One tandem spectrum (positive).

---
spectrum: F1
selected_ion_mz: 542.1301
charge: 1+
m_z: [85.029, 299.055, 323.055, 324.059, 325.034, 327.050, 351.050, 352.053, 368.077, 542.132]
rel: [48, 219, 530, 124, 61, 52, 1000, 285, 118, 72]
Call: Tentative composition C26H24NO12+. Confidence 0.58. It comes off at 3.4 min.
Peak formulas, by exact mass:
  85.029 C4H5O2+
  299.055 C16H11O6+
  323.055 C18H11O6+
  325.034 C17H9O7+
  327.050 C17H11O7+
  351.050 C19H11O7+ (loss of C7H13NO5)
  368.077 C19H14NO7+ (loss of C7H10O5)
  542.132 precursor

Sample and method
Sample origin: Zea mays
MS platform: Q-Exactive
Preparation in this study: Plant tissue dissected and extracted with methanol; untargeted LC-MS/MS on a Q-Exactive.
Material: corn plant tissue
Treatment: untreated control
Extract: methanol
Title: Corn-Bacillus Interaction V
Keywords: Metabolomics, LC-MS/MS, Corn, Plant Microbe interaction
